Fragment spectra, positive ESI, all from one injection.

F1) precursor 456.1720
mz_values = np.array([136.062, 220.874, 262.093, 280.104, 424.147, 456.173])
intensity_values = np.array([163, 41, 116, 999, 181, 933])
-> Mass differences fit CH4O to 424.147. By mass alone: 136.062 C5H6N5+. No confident formula. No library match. RT = 0.3 min

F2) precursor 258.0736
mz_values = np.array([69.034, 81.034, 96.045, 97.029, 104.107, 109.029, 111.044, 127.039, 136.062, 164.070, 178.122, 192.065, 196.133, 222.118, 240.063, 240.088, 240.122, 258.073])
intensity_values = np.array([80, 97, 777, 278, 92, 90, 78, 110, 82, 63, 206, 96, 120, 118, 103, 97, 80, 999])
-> Mass differences fit H2O to 240.063. Candidate ion formulas, none certain: C7H17NO7P+ (54% of fragment height). If C7H17NO7P+: assigned ions: 127.039 C6H7O3+, 111.044 C6H7O2+, 109.029 C6H5O2+, 104.107 C5H14NO+, 97.029 C5H5O2+, 96.045 C5H6NO+, 81.034 C5H5O+, 69.034 C4H5O+. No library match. RT = 0.3 min

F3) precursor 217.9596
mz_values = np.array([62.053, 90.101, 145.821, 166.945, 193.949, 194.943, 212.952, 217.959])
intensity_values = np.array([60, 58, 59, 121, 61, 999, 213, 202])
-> Reads as inorganic or metal-containing ion. Estimated probability 0.80. RT = 0.1 min

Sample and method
The study covers: Botrytis cinerea, Bacillus subtilis
Instrument: Q Exactive HF
Method: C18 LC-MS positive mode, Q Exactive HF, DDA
Project: Botrytis-Bacillus - Interaction
Keywords: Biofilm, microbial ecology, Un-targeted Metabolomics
